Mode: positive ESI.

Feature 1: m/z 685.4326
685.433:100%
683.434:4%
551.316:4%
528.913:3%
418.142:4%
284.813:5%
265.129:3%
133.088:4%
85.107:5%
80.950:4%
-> Ion formula C42H63NaO4P+; adduct and structure open. This ion alone may not settle the call. RT = 577 s

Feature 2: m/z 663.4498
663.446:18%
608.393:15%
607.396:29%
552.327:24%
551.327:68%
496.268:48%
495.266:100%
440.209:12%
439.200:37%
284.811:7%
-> [M+H]+ of C42H63O4P, probably Tris(2,4-di-tert-butylphenyl)phosphate, CC(C)(C)c1ccc(OP(=O)(Oc2ccc(C(C)(C)C)cc2C(C)(C)C)Oc2ccc(C(C)(C)C)cc2C(C)(C)C)c(C(C)(C)C)c1. Likely class: Organic phosphoric acids and derivatives. Confidence 0.81. RT = 577 s.
Annotated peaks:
- 439.200 C26H32O4P+
- 495.266 C30H40O4P+
- 551.327 C34H48O4P+
- 607.396 C38H56O4P+
Structure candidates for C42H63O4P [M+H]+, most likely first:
- Tris(2,4-di-tert-butylphenyl)phosphate, CC(C)(C)c1ccc(OP(=O)(Oc2ccc(C(C)(C)C)cc2C(C)(C)C)Oc2ccc(C(C)(C)C)cc2C(C)(C)C)c(C(C)(C)C)c1, p=0.81
- not listed, p=0.19

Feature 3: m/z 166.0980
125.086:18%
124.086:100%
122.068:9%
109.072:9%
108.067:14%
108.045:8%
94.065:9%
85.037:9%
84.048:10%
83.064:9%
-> Best ion formula, uncertain: C8H12N3O+. Confidence 0.54. RT = 579 s.
Annotated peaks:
- 94.065 C6H8N+
- 108.045 C6H6NO+
- 124.086 C6H10N3+

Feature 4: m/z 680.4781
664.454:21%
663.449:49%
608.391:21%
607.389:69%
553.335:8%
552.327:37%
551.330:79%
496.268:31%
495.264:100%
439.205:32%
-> Best ion formula, uncertain: C42H67NO4P+. Confidence 0.86. RT = 581 s.
Annotated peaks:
- 439.205 C26H32O4P+
- 495.264 C30H40O4P+
- 551.330 C34H48O4P+
- 552.327 C33H47NO4P+
- 607.389 C38H56O4P+
- 663.449 C42H64O4P+

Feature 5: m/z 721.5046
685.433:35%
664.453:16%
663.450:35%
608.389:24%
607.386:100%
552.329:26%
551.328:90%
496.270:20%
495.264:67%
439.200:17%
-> Best ion formula, uncertain: C44H70N2O4P+. This ion alone may not settle the call. Confidence 0.82. RT = 585 s.
Annotated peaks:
- 439.200 C26H32O4P+
- 495.264 C30H40O4P+
- 551.328 C34H48O4P+
- 607.386 C38H56O4P+
- 663.450 C42H64O4P+

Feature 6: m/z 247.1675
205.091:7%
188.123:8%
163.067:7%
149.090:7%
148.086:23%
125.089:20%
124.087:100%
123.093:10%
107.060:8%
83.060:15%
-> Best ion formula, uncertain: C16H23O2+. A better scan would help confirm this. Confidence 0.78. RT = 598 s

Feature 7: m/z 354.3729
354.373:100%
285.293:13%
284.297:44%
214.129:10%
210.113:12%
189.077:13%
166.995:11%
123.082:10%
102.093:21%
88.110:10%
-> Best ion formula, uncertain: C23H48NO+. RT = 599 s

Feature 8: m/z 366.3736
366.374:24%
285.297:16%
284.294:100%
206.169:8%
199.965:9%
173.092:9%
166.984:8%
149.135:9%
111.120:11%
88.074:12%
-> Best ion formula, uncertain: C24H48NO+. Confidence 0.89. RT = 606 s.
Annotated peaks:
- 284.294 C18H38NO+
- 366.374 C24H48NO+ (precursor)

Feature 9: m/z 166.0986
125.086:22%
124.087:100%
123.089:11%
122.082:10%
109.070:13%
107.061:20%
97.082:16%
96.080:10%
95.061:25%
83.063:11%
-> Best ion formula, uncertain: C8H12N3O+. A better scan would help confirm this. Confidence 0.66. RT = 610 s.
Annotated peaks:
- 95.061 C5H7N2+
- 96.080 C6H10N+
- 107.061 C6H7N2+
- 124.087 C6H10N3+
Structure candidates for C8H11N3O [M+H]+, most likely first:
- CC(=O)Nc1nc(N)ccc1C (in silico), p=0.04
- CC(=O)Nc1cc(C)cc(N)n1 (in silico), p=0.03
- CC(=O)Nc1ccc(C)c(N)n1 (in silico), p=0.03
- not listed, p=0.90

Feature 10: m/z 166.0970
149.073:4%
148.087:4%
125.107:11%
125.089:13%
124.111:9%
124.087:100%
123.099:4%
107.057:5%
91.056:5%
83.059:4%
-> C8H12N3O+; most likely C8H11N3O as [M+H]+. No structure assigned. Confidence 0.79. RT = 642 s.
Annotated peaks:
- 83.059 C4H7N2+
- 124.087 C6H10N3+
- 148.087 C8H10N3+
Structure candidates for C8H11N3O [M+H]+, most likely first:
- CC(=O)Nc1nc(N)ccc1C (in silico), p=0.05
- CC(=O)Nc1ccc(C)c(N)n1 (in silico), p=0.05
- CC(=O)Nc1cc(C)cc(N)n1 (in silico), p=0.03
- not listed, p=0.87

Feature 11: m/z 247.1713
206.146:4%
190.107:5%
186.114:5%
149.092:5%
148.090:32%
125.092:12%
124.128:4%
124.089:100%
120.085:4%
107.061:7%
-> Ion formula C16H23O2+; adduct and structure open. A better scan would help confirm this. Confidence 0.91. RT = 656 s

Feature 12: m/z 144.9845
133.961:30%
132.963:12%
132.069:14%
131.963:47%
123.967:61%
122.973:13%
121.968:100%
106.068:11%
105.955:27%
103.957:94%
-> Reads as inorganic or metal-containing ion. Confidence 0.80. RT = 659 s

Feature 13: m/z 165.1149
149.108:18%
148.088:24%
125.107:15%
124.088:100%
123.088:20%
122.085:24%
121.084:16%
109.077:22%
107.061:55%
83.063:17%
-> Best ion formula, uncertain: C8H13N4+. A better scan would help confirm this. Confidence 0.63. RT = 661 s.
Annotated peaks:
- 107.061 C6H7N2+
- 109.077 C6H9N2+
- 124.088 C6H10N3+
- 125.107 C7H13N2+
- 148.088 C8H10N3+

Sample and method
The study covers: Homo sapiens, Rattus norvegicus
Mass spectrometer: maXis
Preparation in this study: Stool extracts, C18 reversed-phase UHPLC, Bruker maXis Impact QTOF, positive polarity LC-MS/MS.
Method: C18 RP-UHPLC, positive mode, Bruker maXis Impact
Material: stool
Data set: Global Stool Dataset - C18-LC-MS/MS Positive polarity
